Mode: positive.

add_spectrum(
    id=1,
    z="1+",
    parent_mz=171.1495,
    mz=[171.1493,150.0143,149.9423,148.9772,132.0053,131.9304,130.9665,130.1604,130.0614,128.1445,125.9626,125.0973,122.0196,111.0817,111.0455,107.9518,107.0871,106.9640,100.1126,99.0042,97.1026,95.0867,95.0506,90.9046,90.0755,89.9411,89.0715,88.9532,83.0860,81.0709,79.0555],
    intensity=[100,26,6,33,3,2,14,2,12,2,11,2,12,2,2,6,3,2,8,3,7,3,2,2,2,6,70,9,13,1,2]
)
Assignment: The ion is C9H19N2O+. This scan alone may not settle the call. Eluted at 4.2 min.

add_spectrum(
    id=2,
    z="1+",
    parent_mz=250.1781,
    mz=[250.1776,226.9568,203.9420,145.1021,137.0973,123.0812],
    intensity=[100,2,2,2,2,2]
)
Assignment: The ion is C13H25NNaO2+. Likely class: Fatty Acyls. Another ion of the same compound would help confirm this. Eluted at 4.1 min.
Fragment ions: 123.0812 C8H11O+ loss of C5H14NNaO; 137.0973 C9H13O+ loss of C4H12NNaO; 145.1021 C11H13+ loss of C2H12NNaO2; 250.1776 precursor

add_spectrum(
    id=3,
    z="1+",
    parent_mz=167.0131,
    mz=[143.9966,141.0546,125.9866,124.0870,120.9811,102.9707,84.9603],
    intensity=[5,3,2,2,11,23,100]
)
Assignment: Reads as inorganic or metal-containing ion. Eluted at 4.2 min.

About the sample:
Study organism: Homo sapiens
Mass spectrometer: Q Exactive
Preparation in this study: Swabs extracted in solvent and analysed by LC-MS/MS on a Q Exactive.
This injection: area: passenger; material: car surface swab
Dataset: MS Group 3 through 3
Keywords: GNPS, Environmental Chemistry, Human Habitats
